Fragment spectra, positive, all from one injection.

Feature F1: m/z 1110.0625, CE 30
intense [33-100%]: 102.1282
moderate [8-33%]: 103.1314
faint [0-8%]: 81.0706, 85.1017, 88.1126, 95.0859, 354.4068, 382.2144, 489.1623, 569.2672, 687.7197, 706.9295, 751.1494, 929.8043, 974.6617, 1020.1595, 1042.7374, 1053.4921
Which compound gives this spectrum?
Small ions: 102.1282 C6H16N+, 88.1126 C5H14N+, 85.1017 C6H13+. RT 29.9 min.

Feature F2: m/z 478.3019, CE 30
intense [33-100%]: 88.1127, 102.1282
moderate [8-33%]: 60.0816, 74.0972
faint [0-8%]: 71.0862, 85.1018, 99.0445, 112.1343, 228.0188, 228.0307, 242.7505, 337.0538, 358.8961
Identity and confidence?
Formula candidates: C23H44NO9+ (score 0.78, explains 71%). Assuming C23H44NO9+: peaks explained: 85.1018 C6H13+, 71.0862 C5H11+. The spectrum may be mixed. RT 30.0 min.

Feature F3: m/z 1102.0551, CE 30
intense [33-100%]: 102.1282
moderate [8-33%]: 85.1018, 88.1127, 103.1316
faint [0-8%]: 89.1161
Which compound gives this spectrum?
Tentative composition C71H138NO6+. What was isolated is the M+1 isotope of that ion. (p = 0.76). RT 30.0 min.

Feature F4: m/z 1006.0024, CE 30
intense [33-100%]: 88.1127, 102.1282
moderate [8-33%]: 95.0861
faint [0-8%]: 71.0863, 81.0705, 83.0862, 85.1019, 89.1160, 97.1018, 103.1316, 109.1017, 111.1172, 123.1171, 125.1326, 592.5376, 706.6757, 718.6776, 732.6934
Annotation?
Small ions: 109.1017 C8H13+, 102.1282 C6H16N+, 97.1018 C7H13+, 95.0861 C7H11+, 88.1127 C5H14N+, 85.1019 C6H13+, 83.0862 C6H11+, 81.0705 C6H9+, 71.0863 C5H11+. RT 30.0 min.

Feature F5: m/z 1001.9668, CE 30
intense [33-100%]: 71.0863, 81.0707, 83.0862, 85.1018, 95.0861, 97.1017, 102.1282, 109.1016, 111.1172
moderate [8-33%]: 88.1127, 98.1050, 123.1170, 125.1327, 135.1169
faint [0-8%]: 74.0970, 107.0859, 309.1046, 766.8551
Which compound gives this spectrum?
Small ions: 135.1169 C10H15+, 125.1327 C9H17+, 123.1170 C9H15+, 111.1172 C8H15+, 109.1016 C8H13+, 107.0859 C8H11+, 102.1282 C6H16N+, 97.1017 C7H13+, 95.0861 C7H11+, 88.1127 C5H14N+, 85.1018 C6H13+, 83.0862 C6H11+, 81.0707 C6H9+, 74.0970 C4H12N+, 71.0863 C5H11+. RT 30.0 min.

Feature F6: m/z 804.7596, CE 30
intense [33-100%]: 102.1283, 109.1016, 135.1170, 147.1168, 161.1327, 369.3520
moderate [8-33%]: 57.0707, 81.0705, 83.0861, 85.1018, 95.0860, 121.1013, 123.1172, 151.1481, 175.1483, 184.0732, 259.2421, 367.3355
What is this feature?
Small ions: 161.1327 C12H17+, 151.1481 C11H19+, 147.1168 C11H15+, 135.1170 C10H15+, 123.1172 C9H15+, 121.1013 C9H13+, 109.1016 C8H13+, 102.1283 C6H16N+, 95.0860 C7H11+, 85.1018 C6H13+, 83.0861 C6H11+, 81.0705 C6H9+. RT 30.1 min.

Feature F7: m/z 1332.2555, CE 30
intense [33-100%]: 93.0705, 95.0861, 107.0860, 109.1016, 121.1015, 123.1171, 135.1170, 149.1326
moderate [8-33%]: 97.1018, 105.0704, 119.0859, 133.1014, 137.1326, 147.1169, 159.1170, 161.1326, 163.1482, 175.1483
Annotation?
Small ions: 163.1482 C12H19+, 161.1326 C12H17+, 159.1170 C12H15+, 149.1326 C11H17+, 147.1169 C11H15+, 137.1326 C10H17+, 135.1170 C10H15+, 133.1014 C10H13+, 123.1171 C9H15+, 121.1015 C9H13+, 119.0859 C9H11+, 109.1016 C8H13+, 107.0860 C8H11+, 105.0704 C8H9+, 97.1018 C7H13+, 95.0861 C7H11+, 93.0705 C7H9+. RT 30.2 min.

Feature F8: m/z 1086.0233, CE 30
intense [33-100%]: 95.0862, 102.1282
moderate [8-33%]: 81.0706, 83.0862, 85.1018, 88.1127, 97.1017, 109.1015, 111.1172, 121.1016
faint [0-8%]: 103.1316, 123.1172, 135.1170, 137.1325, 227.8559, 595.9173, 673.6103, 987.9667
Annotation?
Small ions: 135.1170 C10H15+, 123.1172 C9H15+, 121.1016 C9H13+, 111.1172 C8H15+, 109.1015 C8H13+, 102.1282 C6H16N+, 97.1017 C7H13+, 95.0862 C7H11+, 88.1127 C5H14N+, 85.1018 C6H13+, 83.0862 C6H11+, 81.0706 C6H9+. RT 30.3 min.

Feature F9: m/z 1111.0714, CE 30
intense [33-100%]: 102.1282 [C6H16N+]
moderate [8-33%]: 85.1019 [C6H13+]
faint [0-8%]: 81.0706, 81.9633, 83.0861, 88.1126 [C5H14N+], 95.0861, 98.8796, 109.1018, 123.1172, 233.0449, 313.2790, 367.3148, 606.8740
Best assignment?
Tentative composition C73H140NO5+. This ion alone may not settle the call. (p = 0.70). RT 30.3 min.

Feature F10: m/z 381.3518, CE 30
intense [33-100%]: 59.0612, 81.0706 [C6H9+], 95.0861 [C7H11+], 102.1283, 109.1015 [C8H13+], 121.1016 [C9H13+], 123.1171 [C9H15+], 147.1168 [C11H15+], 149.1326 [C11H17+], 203.1795 [C15H23+], 229.1952 [C17H25+], 299.2736 [C22H35+], 381.3518 [C28H45+ (precursor)]
moderate [8-33%]: 69.0706 [C5H9+], 74.0971, 107.0859 [C8H11+], 135.1170 [C10H15+], 311.2730 [C23H35+]
Identity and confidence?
Composition C28H45+; not identified further. Likely class: Steroids and steroid derivatives. (p = 0.98). RT 30.3 min.

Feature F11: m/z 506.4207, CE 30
intense [33-100%]: 88.1127, 102.1282
moderate [8-33%]: 60.0816, 74.0971
faint [0-8%]: 57.0708, 58.0658, 59.0612, 62.9013, 71.0862, 85.1018 [C6H13+], 236.8138, 238.9093, 245.8845, 425.6910, 459.3503, 498.6675, 499.4336, 501.0677
Identity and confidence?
Tentative composition C31H56NO4+. The call may need more than this one scan. (p = 0.64). RT 30.3 min.

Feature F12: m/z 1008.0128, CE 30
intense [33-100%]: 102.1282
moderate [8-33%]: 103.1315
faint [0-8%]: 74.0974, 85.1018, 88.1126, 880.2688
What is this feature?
Small ions: 102.1282 C6H16N+, 85.1018 C6H13+. RT 30.3 min.

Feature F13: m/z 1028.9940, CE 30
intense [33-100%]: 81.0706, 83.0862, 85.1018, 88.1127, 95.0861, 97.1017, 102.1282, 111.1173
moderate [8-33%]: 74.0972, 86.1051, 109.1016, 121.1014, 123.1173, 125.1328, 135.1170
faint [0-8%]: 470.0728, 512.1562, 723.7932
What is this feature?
Small ions: 135.1170 C10H15+, 125.1328 C9H17+, 123.1173 C9H15+, 121.1014 C9H13+, 111.1173 C8H15+, 109.1016 C8H13+, 102.1282 C6H16N+, 97.1017 C7H13+, 95.0861 C7H11+, 88.1127 C5H14N+, 85.1018 C6H13+, 83.0862 C6H11+, 81.0706 C6H9+, 74.0972 C4H12N+. RT 30.3 min.

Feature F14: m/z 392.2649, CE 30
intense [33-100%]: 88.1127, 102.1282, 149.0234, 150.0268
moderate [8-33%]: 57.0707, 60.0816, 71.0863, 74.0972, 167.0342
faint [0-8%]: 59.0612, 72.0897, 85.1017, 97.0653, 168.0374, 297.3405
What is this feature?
Small ions: 102.1282 C6H16N+, 88.1127 C5H14N+, 74.0972 C4H12N+, 71.0863 C5H11+. The spectrum may be mixed. RT 30.3 min.

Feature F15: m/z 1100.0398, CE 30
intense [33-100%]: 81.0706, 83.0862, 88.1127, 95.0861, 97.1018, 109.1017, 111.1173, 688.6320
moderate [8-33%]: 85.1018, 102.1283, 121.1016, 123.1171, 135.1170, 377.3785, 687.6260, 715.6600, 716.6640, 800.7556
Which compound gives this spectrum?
Tentative composition C71H136NO6+. What was isolated is the M+1 isotope of that ion. (p = 0.85). RT 30.4 min.

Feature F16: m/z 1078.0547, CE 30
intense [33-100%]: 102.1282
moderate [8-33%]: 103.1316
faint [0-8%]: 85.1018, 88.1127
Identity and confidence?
Tentative composition C69H138NO6+. What was isolated is the M+1 isotope of that ion. (p = 0.70). RT 30.4 min.

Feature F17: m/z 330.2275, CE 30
intense [33-100%]: 88.1127 [C5H14N+], 98.9847, 102.1283 [C6H16N+]
moderate [8-33%]: 60.0817 [C3H10N+], 74.0972 [C4H12N+]
faint [0-8%]: 59.0612, 85.1018, 91.0548, 100.9891, 112.8526, 116.9952, 138.1186, 159.9450, 169.0862, 176.9897, 189.1242, 245.2855
Which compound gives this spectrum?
Tentative composition C17H32NO5+. This ion alone may not settle the call. (p = 0.80). RT 30.6 min.

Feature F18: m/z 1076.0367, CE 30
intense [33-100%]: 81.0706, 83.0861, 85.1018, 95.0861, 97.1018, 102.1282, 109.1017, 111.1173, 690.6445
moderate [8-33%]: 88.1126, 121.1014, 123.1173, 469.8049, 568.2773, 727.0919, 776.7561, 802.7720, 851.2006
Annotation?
Tentative composition C69H136NO6+. Likely class: Glycerolipids. What was isolated is the M+1 isotope of that ion. (p = 0.84). RT 31.0 min.

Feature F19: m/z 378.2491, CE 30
intense [33-100%]: 74.0972, 102.1282
moderate [8-33%]: 60.0816, 88.1127
faint [0-8%]: 55.0551, 57.0344 [C3H5O+], 57.0707 [C4H9+], 59.0613, 71.0500, 71.0863, 73.0655, 85.0654, 85.1018 [C6H13+], 95.0861, 97.0653 [C6H9O+], 99.0446 [C5H7O2+], 101.0602, 111.0809
Identity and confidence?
Tentative composition C18H36NO7+. (p = 0.81) The spectrum may be mixed. RT 31.3 min.

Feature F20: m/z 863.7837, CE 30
intense [33-100%]: 60.0816 [C3H10N+], 69.0706 [C5H9+], 83.0861 [C6H11+], 95.0859 [C7H11+], 97.1016 [C7H13+], 123.1171 [C9H15+]
moderate [8-33%]: 71.0862 [C5H11+], 81.0705 [C6H9+], 85.1017 [C6H13+], 88.1125 [C5H14N+], 102.1281 [C6H16N+], 109.1016 [C8H13+], 135.1170 [C10H15+], 603.6602, 614.7452, 694.2598, 739.9255, 767.6073
Which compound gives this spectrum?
Tentative composition C53H103N2O6+. This ion alone may not settle the call. (p = 0.75). RT 31.3 min.

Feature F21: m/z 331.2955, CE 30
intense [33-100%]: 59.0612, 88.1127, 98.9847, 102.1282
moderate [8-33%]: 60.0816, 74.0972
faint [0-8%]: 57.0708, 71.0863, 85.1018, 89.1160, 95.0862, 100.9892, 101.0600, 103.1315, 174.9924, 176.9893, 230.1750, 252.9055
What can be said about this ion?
Small ions: 102.1282 C6H16N+, 88.1127 C5H14N+, 85.1018 C6H13+, 74.0972 C4H12N+. RT 31.4 min.

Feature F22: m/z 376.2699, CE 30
intense [33-100%]: 60.0816, 88.1127, 102.1282
moderate [8-33%]: 59.0612, 74.0972, 85.1019 [C6H13+]
faint [0-8%]: 57.0707, 71.0863, 97.0653 [C6H9O+], 99.0446, 101.0602, 103.1317, 115.0756, 123.0809, 157.0858, 285.1961
Identity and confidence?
Tentative composition C19H38NO6+. (p = 0.60). RT 31.6 min.

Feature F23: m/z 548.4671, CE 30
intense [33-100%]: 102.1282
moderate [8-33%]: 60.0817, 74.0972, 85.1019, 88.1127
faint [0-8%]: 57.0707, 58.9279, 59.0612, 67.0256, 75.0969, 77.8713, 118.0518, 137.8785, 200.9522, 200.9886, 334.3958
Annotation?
Formula candidates: C34H62NO4+ (score 0.92, explains 59%). Small ions: 102.1282 C6H16N+, 88.1127 C5H14N+, 85.1019 C6H13+, 74.0972 C4H12N+. RT 31.6 min.

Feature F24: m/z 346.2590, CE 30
intense [33-100%]: 74.0972 [C4H12N+], 102.1282 [C6H16N+]
moderate [8-33%]: 60.0816 [C3H10N+], 85.1018 [C6H13+], 88.1127 [C5H14N+]
faint [0-8%]: 59.0612, 71.0863, 90.9772, 97.0653, 98.9847, 99.0445, 103.1316, 113.0600
Best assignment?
Tentative composition C18H36NO5+. (p = 0.80) The spectrum may be mixed. RT 31.7 min.

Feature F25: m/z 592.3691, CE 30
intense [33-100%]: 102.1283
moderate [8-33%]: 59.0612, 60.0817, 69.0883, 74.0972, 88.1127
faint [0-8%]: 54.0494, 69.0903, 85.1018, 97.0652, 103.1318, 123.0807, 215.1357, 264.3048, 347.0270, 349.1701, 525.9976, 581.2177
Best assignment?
Formula candidates: C29H54NO11+ (score 0.56, explains 52%). Small ions: 102.1283 C6H16N+, 88.1127 C5H14N+, 85.1018 C6H13+, 74.0972 C4H12N+. The spectrum may be mixed. RT 31.9 min.

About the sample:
Organism or sample type: Homo sapiens
MS platform: Thermo Q Exactive Orbitrap
Study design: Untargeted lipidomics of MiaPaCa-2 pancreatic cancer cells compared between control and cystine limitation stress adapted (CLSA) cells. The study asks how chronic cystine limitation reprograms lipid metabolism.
Strain: MiaPaCa-2
Extract: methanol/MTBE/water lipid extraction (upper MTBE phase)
Material: pancreatic cancer cells
Sample: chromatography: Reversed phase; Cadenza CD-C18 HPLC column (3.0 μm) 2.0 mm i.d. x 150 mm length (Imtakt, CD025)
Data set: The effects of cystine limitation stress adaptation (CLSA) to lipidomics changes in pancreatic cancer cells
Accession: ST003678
